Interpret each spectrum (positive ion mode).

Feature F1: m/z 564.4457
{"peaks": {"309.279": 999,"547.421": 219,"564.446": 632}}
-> Best ion formula, uncertain: C30H62NO8+. (p = 0.72). Retention 3.1 min.
Peak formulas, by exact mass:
564.446 = C30H62NO8+ precursor
547.421 = C30H59O8+
309.279 = C20H37O2+

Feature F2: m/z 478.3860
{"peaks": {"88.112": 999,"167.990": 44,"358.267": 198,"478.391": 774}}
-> The ion is C29H52NO4+. A better scan would help confirm this. (p = 0.92). Retention 3.1 min.
Peak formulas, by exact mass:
478.391 = C29H52NO4+ precursor
88.112 = C5H14N+

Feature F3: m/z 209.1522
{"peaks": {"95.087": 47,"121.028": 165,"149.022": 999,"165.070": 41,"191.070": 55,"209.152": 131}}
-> Best ion formula, uncertain: C13H21O2+. The call may need more than this one scan. Some main peaks are unassigned, so the spectrum may be mixed. Retention 3.1 min.

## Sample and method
Sample origin: Homo sapiens
Medium: delipidated serum DMEM
Treatment: oleic acid
Method: QTOF positive mode
Dose: 200 uM
Time: 24 h
Genotype: GCKR P446L variant overexpression
Strain: Huh7 Lok cell line
Material: cells
Project: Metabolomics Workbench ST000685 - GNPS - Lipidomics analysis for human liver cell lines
Tags: Metabolomics Workbench, ST000685, MS analysis
